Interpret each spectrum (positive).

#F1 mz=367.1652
55.055 11
79.054 20
89.038 146 C7H5+
91.054 33
95.049 11
100.112 10
106.041 10
117.033 465 C8H5O+
119.049 12
134.036 38
135.044 49 C8H7O2+
145.028 999 C9H5O2+
147.044 28
149.060 152 C9H9O2+
159.067 32
174.091 93 C11H12NO+ loss of C10H11NO3
177.054 938 C10H9O3+ loss of C11H14N2O
186.055 21
Best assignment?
[M+H]+ of C21H22N2O4; best candidate, uncertain: COc1ccc2[nH]cc(CCNC(=O)C=Cc3ccc(O)c(OC)c3)c2c1. Energy setting: 27.5.
Ranked candidates for C21H22N2O4 [M+H]+: COc1ccc2[nH]cc(CCNC(=O)C=Cc3ccc(O)c(OC)c3)c2c1: 0.54 | other: 0.46

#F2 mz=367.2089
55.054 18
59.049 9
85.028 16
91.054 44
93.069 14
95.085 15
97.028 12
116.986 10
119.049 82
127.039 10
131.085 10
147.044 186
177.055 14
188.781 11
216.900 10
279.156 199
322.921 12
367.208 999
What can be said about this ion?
By mass alone: 131.085 C10H11+, 127.039 C6H7O3+, 97.028 C5H5O2+, 95.085 C7H11+, 93.069 C7H9+, 91.054 C7H7+, 85.028 C4H5O2+, 55.054 C4H7+. Possible markers: 91.054 (benzyl or tropylium). Formula candidates: C18H32NaO6+ 0.32. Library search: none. Energy setting: 27.5.

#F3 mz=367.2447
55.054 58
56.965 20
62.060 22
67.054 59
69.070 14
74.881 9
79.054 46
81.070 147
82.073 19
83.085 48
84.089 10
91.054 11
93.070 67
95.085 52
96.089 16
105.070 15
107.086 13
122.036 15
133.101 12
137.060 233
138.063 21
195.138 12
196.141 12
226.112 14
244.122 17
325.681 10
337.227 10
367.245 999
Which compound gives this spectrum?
By mass alone: 137.060 C8H9O2+, 133.101 C10H13+, 107.086 C8H11+, 105.070 C8H9+, 95.085 C7H11+, 93.070 C7H9+, 83.085 C6H11+, 81.070 C6H9+, 79.054 C6H7+, 69.070 C5H9+, 67.054 C5H7+, 62.060 C2H8NO+, 55.054 C4H7+. No confident formula. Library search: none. Energy setting: 27.5.

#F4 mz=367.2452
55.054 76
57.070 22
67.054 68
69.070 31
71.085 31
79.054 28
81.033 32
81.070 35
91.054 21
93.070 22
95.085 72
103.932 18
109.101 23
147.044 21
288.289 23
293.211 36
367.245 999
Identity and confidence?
By mass alone: 109.101 C8H13+, 95.085 C7H11+, 93.070 C7H9+, 91.054 C7H7+, 81.070 C6H9+, 81.033 C5H5O+, 79.054 C6H7+, 71.085 C5H11+, 69.070 C5H9+, 67.054 C5H7+, 57.070 C4H9+, 55.054 C4H7+. Possible markers: 91.054 (benzyl or tropylium). Formula candidates: C19H36NaO5+ 0.20. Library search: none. Energy setting: 27.5.

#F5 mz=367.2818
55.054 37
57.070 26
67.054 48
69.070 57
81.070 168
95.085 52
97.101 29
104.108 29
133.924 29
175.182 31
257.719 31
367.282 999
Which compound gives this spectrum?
By mass alone: 97.101 C7H13+, 95.085 C7H11+, 81.070 C6H9+, 69.070 C5H9+, 67.054 C5H7+, 57.070 C4H9+, 55.054 C4H7+. No confident formula. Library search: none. Energy setting: 27.5.

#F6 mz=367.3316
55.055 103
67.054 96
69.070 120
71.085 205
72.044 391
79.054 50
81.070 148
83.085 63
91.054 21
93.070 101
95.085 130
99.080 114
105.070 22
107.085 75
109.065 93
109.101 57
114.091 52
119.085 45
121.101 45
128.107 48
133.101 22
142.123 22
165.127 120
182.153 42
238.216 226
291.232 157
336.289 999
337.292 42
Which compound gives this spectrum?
Neutral losses: CH5N to 336.289. Formula candidates: C22H43N2O2+ 0.65. Under C22H43N2O2+: peaks explained: 336.289 C21H38NO2+, 238.216 C15H28NO+, 182.153 C11H20NO+, 165.127 C11H17O+, 128.107 C7H14NO+, 121.101 C9H13+, 119.085 C9H11+, 114.091 C6H12NO+, 109.101 C8H13+, 109.065 C7H9O+, 107.085 C8H11+, 99.080 C6H11O+, 95.085 C7H11+, 93.070 C7H9+, 83.085 C6H11+, 81.070 C6H9+, 79.054 C6H7+, 72.044 C3H6NO+, 71.085 C5H11+, 69.070 C5H9+, 67.054 C5H7+, 55.055 C4H7+. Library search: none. Energy setting: 27.5.

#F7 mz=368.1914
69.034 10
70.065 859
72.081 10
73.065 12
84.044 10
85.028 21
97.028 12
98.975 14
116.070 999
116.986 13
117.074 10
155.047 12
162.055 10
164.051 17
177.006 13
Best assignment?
By mass alone: 116.070 C5H10NO2+, 70.065 C4H8N+. Possible markers: 70.065 (proline immonium). Formula candidates: C15H30NO9+ 0.85. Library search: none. Energy setting: 27.5.

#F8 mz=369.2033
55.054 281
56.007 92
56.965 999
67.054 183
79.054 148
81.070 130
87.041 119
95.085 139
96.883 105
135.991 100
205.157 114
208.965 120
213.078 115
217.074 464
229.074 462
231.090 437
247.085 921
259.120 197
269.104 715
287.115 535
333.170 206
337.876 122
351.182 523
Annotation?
Reads as metal adduct ion. Energy setting: 27.5.

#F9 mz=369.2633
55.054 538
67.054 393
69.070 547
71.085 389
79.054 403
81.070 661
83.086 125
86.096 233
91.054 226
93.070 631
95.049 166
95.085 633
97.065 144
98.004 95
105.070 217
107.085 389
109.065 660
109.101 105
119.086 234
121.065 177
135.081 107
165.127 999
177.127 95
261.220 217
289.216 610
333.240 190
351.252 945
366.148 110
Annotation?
Neutral losses: H2O to 351.252. By mass alone: 165.127 C11H17O+, 121.065 C8H9O+, 119.086 C9H11+, 109.101 C8H13+, 109.065 C7H9O+, 107.085 C8H11+, 105.070 C8H9+, 97.065 C6H9O+, 95.085 C7H11+, 95.049 C6H7O+, 93.070 C7H9+, 91.054 C7H7+, 86.096 C5H12N+, 83.086 C6H11+, 81.070 C6H9+, 79.054 C6H7+, 71.085 C5H11+, 69.070 C5H9+, 67.054 C5H7+, 55.054 C4H7+. Possible markers: 91.054 (benzyl or tropylium), 86.096 (leucine or isoleucine immonium). No confident formula. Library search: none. Energy setting: 27.5.

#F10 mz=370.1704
53.039 33
55.054 38
57.034 106 C3H5O+
57.070 24
69.033 190 C4H5O+
71.049 27
73.065 89 C4H9O+
81.033 184 C5H5O+
85.028 225 C4H5O2+
87.008 32
97.028 142 C5H5O2+
99.044 67 C5H7O2+
101.023 293 C4H5O3+
101.060 84 C5H9O2+
109.028 118 C6H5O2+
119.034 999 C4H7O4+
127.039 211 C6H7O3+
131.034 23
145.028 47 C9H5O2+
146.032 37
147.044 24
162.055 44 C9H8NO2+
173.045 23
177.054 44 C10H9O3+ loss of C4H19NO7
178.058 32
209.154 25
245.065 55
317.122 146 C14H21O8+ loss of 2 H2O + NH3
Which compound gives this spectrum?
Best ion formula, uncertain: C14H28NO10+. Energy setting: 27.5.

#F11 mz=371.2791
55.055 587 C4H7+
57.034 145 C3H5O+
67.054 979 C5H7+
69.070 534 C5H9+
71.085 570 C5H11+
79.054 515 C6H7+
81.070 999 C6H9+
83.049 96 C5H7O+
83.085 296 C6H11+
91.054 234 C7H7+
93.070 469 C7H9+
95.085 659 C7H11+
97.065 154 C6H9O+
97.101 212 C7H13+
99.080 373 C6H11O+
105.070 219 C8H9+
107.085 330 C8H11+
109.101 392 C8H13+
119.086 155 C9H11+
121.101 183 C9H13+
125.096 108 C8H13O+
131.085 104 C10H11+
135.116 155 C10H15+
145.101 95 C11H13+
147.116 284 C11H15+
261.221 161 C18H29O+ loss of C3H10O4
279.232 339 C18H31O2+ loss of C3H8O3
353.268 576 C21H37O4+ loss of H2O
What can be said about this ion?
A weak lead: MG 18:2;O, C21H38O5, [M+H]+. Energy setting: 27.5.

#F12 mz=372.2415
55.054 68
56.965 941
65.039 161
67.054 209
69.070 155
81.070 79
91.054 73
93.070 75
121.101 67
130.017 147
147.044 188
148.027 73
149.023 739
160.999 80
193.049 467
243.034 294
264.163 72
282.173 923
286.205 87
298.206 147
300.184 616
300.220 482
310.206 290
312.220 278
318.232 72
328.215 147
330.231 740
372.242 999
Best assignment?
Neutral losses: C2H2O to 330.231, C2H4O2 to 312.220. By mass alone: 121.101 C9H13+, 93.070 C7H9+, 91.054 C7H7+, 81.070 C6H9+, 69.070 C5H9+, 67.054 C5H7+, 65.039 C5H5+, 55.054 C4H7+. No confident formula. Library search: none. Energy setting: 27.5.

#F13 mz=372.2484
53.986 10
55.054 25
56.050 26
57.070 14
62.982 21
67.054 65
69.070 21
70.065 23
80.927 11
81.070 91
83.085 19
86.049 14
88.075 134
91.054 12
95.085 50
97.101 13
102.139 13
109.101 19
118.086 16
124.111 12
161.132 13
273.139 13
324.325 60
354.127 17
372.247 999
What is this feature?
By mass alone: 118.086 C5H12NO2+, 109.101 C8H13+, 97.101 C7H13+, 95.085 C7H11+, 91.054 C7H7+, 88.075 C4H10NO+, 83.085 C6H11+, 81.070 C6H9+, 70.065 C4H8N+, 69.070 C5H9+, 67.054 C5H7+, 57.070 C4H9+, 56.050 C3H6N+, 55.054 C4H7+. Possible markers: 70.065 (proline immonium). No confident formula. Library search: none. Energy setting: 27.5.

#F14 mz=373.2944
55.055 760 C4H7+
56.965 145
57.034 114 C3H5O+
57.070 160 C4H9+
67.054 607 C5H7+
69.070 999 C5H9+
79.054 203 C6H7+
81.070 892 C6H9+
83.085 474 C6H11+
91.054 207 C7H7+
93.070 296 C7H9+
95.085 678 C7H11+
97.101 317 C7H13+
105.070 174 C8H9+
107.085 220 C8H11+
109.101 295 C8H13+
111.117 100 C8H15+
119.085 152 C9H11+
121.101 205 C9H13+
123.117 113 C9H15+
133.101 119 C10H13+
146.996 145
245.225 129 C18H29+ loss of C3H12O5
263.236 118 C18H31O+ loss of C3H10O4
315.163 152
333.173 444
351.182 122
355.284 583 C21H39O4+ loss of H2O
Best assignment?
A weak lead: MG 18:1;O, C21H40O5, [M+H]+. Energy setting: 27.5.

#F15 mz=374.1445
69.033 19
76.021 18
81.033 12
84.044 21
85.028 53 C4H5O2+
89.038 66 C7H5+
91.054 10
97.028 19
117.033 216 C8H5O+
134.036 23
135.044 51 C8H7O2+
145.028 670 C9H5O2+
147.044 14
149.060 124 C9H9O2+
150.055 35
162.031 12
163.039 80 C9H7O3+
177.054 999 C10H9O3+ loss of C6H15NO6
178.048 51
186.054 12
195.065 254 C10H11O4+ loss of C6H13NO5
196.061 10
Best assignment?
[M+NH4]+ of C16H20O9; a weak lead is COc1cc(C=CC(=O)O)ccc1OC1OC(CO)C(O)C(O)C1O or something close to it. Class: Organooxygen compounds. Energy setting: 27.5.
Ranked candidates for C16H20O9 [M+NH4]+: COc1cc(C=CC(=O)O)ccc1OC1OC(CO)C(O)C(O)C1O: 0.60 | Feruloyl Hexoside, COc1cc(C=CC(=O)OC2OC(CO)C(O)C(O)C2O)ccc1O: 0.12 | other: 0.28

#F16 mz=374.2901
55.055 169 C4H7+
56.050 29
56.965 28
62.060 443 C2H8NO+
67.054 96 C5H7+
69.070 45 C5H9+
70.065 69 C4H8N+
71.049 33
72.081 41 C4H10N+
74.060 89 C3H8NO+
79.054 39
81.070 154 C6H9+
83.085 36
84.044 76 C4H6NO+
88.076 45 C4H10NO+
91.054 83 C7H7+
93.070 97 C7H9+
95.085 88 C7H11+
105.069 30
107.085 29
109.064 47 C7H9O+
113.059 36
121.101 37
158.154 999 C9H20NO+
177.054 36
238.179 91
338.268 81 C20H36NO3+ loss of 2 H2O
374.290 74 C20H40NO5+ precursor
What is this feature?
Best ion formula, uncertain: C20H40NO5+. Energy setting: 27.5.

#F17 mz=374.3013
55.054 42 C4H7+
57.034 36
58.065 68 C3H8N+
70.065 106 C4H8N+
72.081 999 C4H10N+
81.033 41 C5H5O+
81.070 105 C6H9+
84.044 42 C4H6NO+
84.081 86 C5H10N+
85.028 140 C4H5O2+
86.096 91 C5H12N+
91.054 87 C7H7+
105.033 195 C7H5O+
105.070 40
106.037 138
117.033 42 C8H5O+
119.085 38
145.028 172 C9H5O2+
146.060 38
147.117 129 C11H15+
163.039 72 C9H7O3+
175.111 42 C12H15O+ loss of C7H25N3O3
177.054 288 C10H9O3+ loss of C9H31N3O
224.202 131
226.180 156 C13H24NO2+ loss of C6H16N2O2
286.201 704 C15H28NO4+ loss of C4H12N2
357.274 222 C19H37N2O4+ loss of NH3
374.301 519 C19H40N3O4+ precursor
What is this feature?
Ion C19H40N3O4+, likely [M+H]+ of C19H39N3O4; structure open. Energy setting: 27.5.

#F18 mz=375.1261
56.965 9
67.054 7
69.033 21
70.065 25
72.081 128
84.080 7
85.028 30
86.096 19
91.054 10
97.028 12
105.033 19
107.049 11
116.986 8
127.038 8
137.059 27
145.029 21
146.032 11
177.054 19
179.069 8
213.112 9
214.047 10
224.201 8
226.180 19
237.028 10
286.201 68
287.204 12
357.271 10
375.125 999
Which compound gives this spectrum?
By mass alone: 127.038 C6H7O3+, 107.049 C7H7O+, 97.028 C5H5O2+, 91.054 C7H7+, 86.096 C5H12N+, 85.028 C4H5O2+, 84.080 C5H10N+, 72.081 C4H10N+, 70.065 C4H8N+, 69.033 C4H5O+, 67.054 C5H7+. Possible markers: 70.065 (proline immonium). No confident formula. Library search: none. Energy setting: 27.5.

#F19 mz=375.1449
72.081 187 C4H10N+
85.028 115 C4H5O2+
97.029 103 C5H5O2+
118.065 170 C8H8N+
130.065 493 C9H8N+
143.060 196 C9H7N2+
146.060 439 C9H8NO+
157.076 241 C10H9N2+
171.055 312 C10H7N2O+
188.071 325 C11H10NO2+ loss of C10H9N3O
243.092 118 C17H11N2+ loss of C4H8N2O3
256.099 191 C18H12N2+•
257.107 288 C18H13N2+ loss of C3H6N2O3
269.106 210 C19H13N2+ loss of C2H6N2O3
272.092 189
273.102 231 C18H13N2O+ loss of C3H6N2O2
284.118 223 C19H14N3+ loss of C2H5NO3
285.102 450 C19H13N2O+ loss of C2H6N2O2
286.099 216
299.105 259 C19H13N3O+•
300.113 725 C19H14N3O+ loss of C2H5NO2
301.120 504 C19H15N3O+•
302.128 397 C19H16N3O+ loss of C2H3NO2
312.110 103
314.127 220 C20H16N3O+ loss of CH3NO2
330.123 428 C20H16N3O2+ loss of CH3NO
358.117 205 C21H16N3O3+ loss of NH3
375.144 999 C21H19N4O3+ precursor
Which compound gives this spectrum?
Best ion formula, uncertain: C21H19N4O3+. Energy setting: 27.5.

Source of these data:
Study organism: Zea mays
Mass spectrometer: Q Exactive
Dataset: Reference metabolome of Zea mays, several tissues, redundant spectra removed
